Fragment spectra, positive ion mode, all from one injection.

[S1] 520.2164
105.0320,7% [C7H5O+];
149.0591,100% [C9H9O2+];
150.0626,11%;
184.0731,9%;
193.0863,8% [C11H13O3+];
337.1270,5% [C17H21O7+]
-> Likely formula C26H30O10 ([M+NH4]+, ion C26H34NO10+). Class: Benzene and substituted derivatives. This scan alone may not settle the call. (p = 0.91). RT 6.2 min.
Chance of each structure for C26H30O10 [M+NH4]+: O=C(CCC(=O)OCCOCCOC(=O)c1ccccc1)OCCOCCOC(=O)c1ccccc1 (in silico) (21%); something else (79%)

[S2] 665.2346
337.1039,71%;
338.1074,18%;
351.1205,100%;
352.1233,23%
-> Tentative formulas, best first: C28H41O18+, score 0.09. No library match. RT 6.4 min.

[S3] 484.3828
85.1026,29% [C6H13+];
89.0566,39%;
105.0324,43% [C7H5O+];
133.0855,100% [C6H13O3+];
141.1635,28% [C10H21+];
253.1422,63% [C14H21O4+];
273.2443,26%;
327.2022,45% [C14H31O8+];
429.3046,24%
-> Ion formula probably C24H54NO8+. This scan alone may not settle the call. (p = 0.73). RT 6.4 min.
Chance of each structure for C24H50O8 [M+NH4]+: CCCCCCCCCCOCCOCCOCCOCCOCCOCCOCCO (29%); something else (71%)

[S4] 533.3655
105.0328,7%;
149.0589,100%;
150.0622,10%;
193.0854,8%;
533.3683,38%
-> Ion formula probably C26H54NaO9+. This ion alone may not settle the call. (p = 0.58). RT 6.4 min.

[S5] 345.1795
105.0320,84%;
106.0318,5%;
119.0471,18%;
149.0585,20%;
154.9344,6%;
163.0747,100%;
164.0776,7%;
190.9523,8%;
197.0123,7%;
289.1190,12% [C11H23NaO5P+ (loss of C4H8)];
343.2218,6%;
345.1831,20% [precursor]
-> Likely formula C15H31O5P ([M+Na]+, ion C15H31NaO5P+). Class: Organic phosphonic acids and derivatives. This scan alone may not settle the call. (p = 0.73). RT 6.5 min.
Chance of each structure for C15H31O5P [M+Na]+: butyl 3-dibutoxyphosphorylpropanoate, CCCCOC(=O)CCP(=O)(OCCCC)OCCCC (33%); butyl 2-dibutoxyphosphorylpropanoate, CCCCOC(=O)C(C)P(=O)(OCCCC)OCCCC (5%); something else (62%)

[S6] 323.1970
98.9841,18% [H4O4P+];
109.0053,15% [C2H6O3P+];
110.9828,11% [CH4O4P+];
136.9991,100% [C3H6O4P+];
138.9777,38% [C2H4O5P+];
155.0085,18%;
156.9893,51%;
190.9555,5%;
197.0088,4%;
213.0558,6%;
215.0225,17%
-> Likely formula C15H31O5P ([M+H]+, ion C15H32O5P+). Class: Organic phosphonic acids and derivatives. (p = 0.71). RT 6.5 min.
Chance of each structure for C15H31O5P [M+H]+: butyl 3-dibutoxyphosphorylpropanoate, CCCCOC(=O)CCP(=O)(OCCCC)OCCCC (35%); butyl 2-dibutoxyphosphorylpropanoate, CCCCOC(=O)C(C)P(=O)(OCCCC)OCCCC (7%); something else (58%)

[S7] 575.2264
261.1089,44% [C13H18NaO4+];
262.1125,8%;
337.1046,100%;
338.1086,19%;
365.1358,9%
-> Ion formula probably C31H36NaO9+. (p = 0.60). RT 6.5 min.

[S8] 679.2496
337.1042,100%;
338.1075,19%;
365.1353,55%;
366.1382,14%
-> Likely formula C19H20O5 ([2M+Na]+, ion C38H40NaO10+). This ion alone may not settle the call. (p = 0.73). RT 6.6 min.

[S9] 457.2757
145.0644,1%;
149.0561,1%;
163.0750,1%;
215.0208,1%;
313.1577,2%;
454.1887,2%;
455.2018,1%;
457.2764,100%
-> The ion is C22H42NaO8+. RT 6.6 min.

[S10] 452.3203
89.0573,15%;
105.0324,7% [C7H5O+];
107.0702,11% [C4H11O3+];
111.0439,10% [C6H7O2+];
133.0865,8% [C6H13O3+];
145.1212,32% [C8H17O2+];
149.0598,8% [C9H9O2+];
155.0700,100% [C8H11O3+];
156.0732,9%;
157.0855,22% [C8H13O3+];
163.1327,27% [C8H19O3+];
173.0816,15% [C8H13O4+];
215.0206,9%;
217.1075,9% [C10H17O5+];
255.1626,6%;
261.1302,10%;
285.0611,5%;
295.0749,6%;
317.1924,22%;
331.1489,6%
-> Tentatively Bis[2-(2-butoxyethoxy)ethyl] hexandioate, CCCCOCCOCCOC(=O)CCCCC(=O)OCCOCCOCCCC (C22H42O8, [M+NH4]+). (p = 0.66). RT 6.6 min.
Chance of each structure for C22H42O8 [M+NH4]+: Bis[2-(2-butoxyethoxy)ethyl] hexandioate, CCCCOCCOCCOC(=O)CCCCC(=O)OCCOCCOCCCC (66%); bis[2-[2-(2-methylpropoxy)ethoxy]ethyl] hexanedioate, CC(C)COCCOCCOC(=O)CCCCC(=O)OCCOCCOCC(C)C (5%); something else (29%)

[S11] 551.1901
105.0324,10% [C7H5O+];
149.0588,100% [C9H9O2+];
150.0623,12%;
193.0853,7% [C11H13O3+]
-> Ion formula probably C30H31O10+. This scan alone may not settle the call. (p = 0.80). RT 6.7 min.

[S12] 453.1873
105.0319,6%;
133.0867,3%;
145.1228,3% [C8H17O2+];
149.0561,4% [C7H10NaO2+];
155.0706,19% [C8H11O3+];
157.0836,4% [C6H14NaO3+];
163.0223,4%;
163.1321,7% [C8H19O3+];
173.0813,6% [C8H13O4+];
197.0094,4% [C8H5O6+];
215.0269,3%;
217.1068,4%;
285.0617,3%;
295.0712,5%;
317.1983,5%;
331.1484,4% [C17H24NaO5+];
453.1896,100% [precursor]
-> Ion formula probably C24H30NaO7+. This scan alone may not settle the call. (p = 0.69). RT 6.7 min.
Chance of each structure for C24H30O7 [M+Na]+: CC(COCCOCCOCC(C)OC(=O)c1ccccc1)OC(=O)c1ccccc1 (16%); something else (84%)

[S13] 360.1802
105.0324,82% [C7H5O+];
106.0357,6%;
163.0748,100% [C10H11O2+];
164.0784,9%;
197.0118,7%;
215.0229,10%
-> Tentatively Di(propylene glycol) dibenzoate, CC(COCC(C)OC(=O)c1ccccc1)OC(=O)c1ccccc1 (C20H22O5, [M+NH4]+). (p = 0.62). RT 6.7 min.
Chance of each structure for C20H22O5 [M+NH4]+: Di(propylene glycol) dibenzoate, CC(COCC(C)OC(=O)c1ccccc1)OC(=O)c1ccccc1 (62%); 2-(2-benzoyloxypropoxy)propyl benzoate, CC(COC(=O)c1ccccc1)OCC(C)OC(=O)c1ccccc1 (14%); 2-(1-benzoyloxypropan-2-yloxy)propyl benzoate, CC(COC(=O)c1ccccc1)OC(C)COC(=O)c1ccccc1 (6%); 3-(3-benzoyloxypropoxy)propyl benzoate, O=C(OCCCOCCCOC(=O)c1ccccc1)c1ccccc1 (4%); something else (14%)

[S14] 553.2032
105.0320,12%;
106.0464,4%;
149.0593,100%;
150.0615,9%;
163.0738,6%;
193.0847,6%;
333.0941,19%;
431.1649,14% [C21H28NaO8+];
553.2033,92% [precursor]
-> Likely formula C28H34O10 ([M+Na]+, ion C28H34NaO10+). This scan alone may not settle the call. (p = 0.70). RT 6.8 min.
Chance of each structure for C28H34O10 [M+Na]+: bis[2-(2-benzoyloxyethoxy)ethyl] hexanedioate, O=C(CCCCC(=O)OCCOCCOC(=O)c1ccccc1)OCCOCCOC(=O)c1ccccc1 (26%); something else (74%)

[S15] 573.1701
105.0332,3% [C7H5O+];
124.0795,1%;
149.0605,2% [C9H9O2+];
150.0625,2%;
163.0760,3% [C10H11O2+];
227.1290,1% [C12H19O4+];
233.0785,5%;
234.0816,1%;
362.1300,1%;
365.1354,14%;
366.1362,3%;
381.0952,3%;
399.1110,2% [C21H19O8+];
451.1320,2% [C23H24NaO8+];
503.1375,1%;
573.1718,100% [precursor]
-> Ion formula probably C30H30NaO10+. This scan alone may not settle the call. (p = 0.73). RT 6.8 min.
Chance of each structure for C30H30O10 [M+Na]+: O=C(OCCOCCOC(=O)c1ccccc1C(=O)OCCOCCOC(=O)c1ccccc1)c1ccccc1 (in silico) (13%); something else (87%)

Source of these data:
Species: Homo sapiens
MS platform: maXis
Preparation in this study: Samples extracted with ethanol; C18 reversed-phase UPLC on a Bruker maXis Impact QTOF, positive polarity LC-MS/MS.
Clinical group: healthy late preterm infant
Material: skin swab
Method: C18 RP-UPLC maXis Impact positive mode
MassIVE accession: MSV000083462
